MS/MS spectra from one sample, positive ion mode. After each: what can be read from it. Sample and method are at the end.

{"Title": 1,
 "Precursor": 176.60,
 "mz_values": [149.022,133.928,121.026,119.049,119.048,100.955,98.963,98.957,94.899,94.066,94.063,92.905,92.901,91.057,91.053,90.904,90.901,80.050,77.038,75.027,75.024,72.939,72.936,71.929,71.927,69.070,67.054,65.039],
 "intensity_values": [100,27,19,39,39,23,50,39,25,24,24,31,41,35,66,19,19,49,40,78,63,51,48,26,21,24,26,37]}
Reads as inorganic or metal-containing ion. A better scan would help confirm this. tR 644 s.

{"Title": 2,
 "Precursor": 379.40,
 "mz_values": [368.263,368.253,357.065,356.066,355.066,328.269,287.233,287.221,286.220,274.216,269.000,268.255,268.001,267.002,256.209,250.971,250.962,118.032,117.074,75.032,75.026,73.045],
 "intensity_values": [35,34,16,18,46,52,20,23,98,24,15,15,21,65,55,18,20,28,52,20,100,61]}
Unknown. tR 650 s.

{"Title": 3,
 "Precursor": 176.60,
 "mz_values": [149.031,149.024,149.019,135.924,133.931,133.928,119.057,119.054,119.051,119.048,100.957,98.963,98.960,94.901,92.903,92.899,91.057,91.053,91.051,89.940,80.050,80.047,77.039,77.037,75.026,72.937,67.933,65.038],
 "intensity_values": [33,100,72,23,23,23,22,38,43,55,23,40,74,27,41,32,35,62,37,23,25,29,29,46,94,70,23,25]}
Reads as inorganic or metal-containing ion. A better scan would help confirm this. tR 646 s.

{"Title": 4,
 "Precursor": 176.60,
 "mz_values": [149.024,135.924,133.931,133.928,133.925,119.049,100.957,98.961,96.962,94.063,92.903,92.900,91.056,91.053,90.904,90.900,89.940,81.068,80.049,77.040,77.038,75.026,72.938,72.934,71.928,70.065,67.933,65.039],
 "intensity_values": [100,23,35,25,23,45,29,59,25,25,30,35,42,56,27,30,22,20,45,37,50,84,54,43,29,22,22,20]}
Reads as inorganic or metal-containing ion. A better scan would help confirm this. tR 653 s.

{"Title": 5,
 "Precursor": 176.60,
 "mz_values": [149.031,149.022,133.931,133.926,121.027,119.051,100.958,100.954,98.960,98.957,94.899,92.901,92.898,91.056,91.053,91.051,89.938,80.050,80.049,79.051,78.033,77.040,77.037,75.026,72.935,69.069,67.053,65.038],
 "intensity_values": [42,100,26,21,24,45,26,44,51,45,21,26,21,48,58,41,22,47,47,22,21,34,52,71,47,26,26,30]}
Reads as inorganic or metal-containing ion. A better scan would help confirm this. tR 651 s.

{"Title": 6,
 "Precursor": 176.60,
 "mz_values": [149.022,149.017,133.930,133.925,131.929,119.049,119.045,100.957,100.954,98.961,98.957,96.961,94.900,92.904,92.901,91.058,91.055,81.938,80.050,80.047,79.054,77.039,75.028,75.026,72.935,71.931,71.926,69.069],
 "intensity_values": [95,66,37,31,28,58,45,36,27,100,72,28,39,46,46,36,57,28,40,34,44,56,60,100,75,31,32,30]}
Reads as inorganic or metal-containing ion. A better scan would help confirm this. tR 654 s.

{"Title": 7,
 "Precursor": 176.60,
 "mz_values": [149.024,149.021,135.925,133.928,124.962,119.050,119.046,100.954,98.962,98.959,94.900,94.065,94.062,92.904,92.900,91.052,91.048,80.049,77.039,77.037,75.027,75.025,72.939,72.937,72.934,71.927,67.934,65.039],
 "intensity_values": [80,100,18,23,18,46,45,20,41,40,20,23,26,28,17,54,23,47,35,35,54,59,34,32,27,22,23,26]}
Reads as inorganic or metal-containing ion. A better scan would help confirm this. tR 647 s.

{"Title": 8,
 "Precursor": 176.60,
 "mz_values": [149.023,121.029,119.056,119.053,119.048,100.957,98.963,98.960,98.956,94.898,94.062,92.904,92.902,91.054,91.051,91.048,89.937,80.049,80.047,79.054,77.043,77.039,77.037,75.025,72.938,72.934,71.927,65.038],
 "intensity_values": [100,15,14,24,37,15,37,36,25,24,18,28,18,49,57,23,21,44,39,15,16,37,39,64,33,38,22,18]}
Reads as inorganic or metal-containing ion. A better scan would help confirm this. tR 648 s.

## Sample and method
Sample metadata: method: in-house method, reversed-phase LC-HRMS; run type: blank
Tags: Network
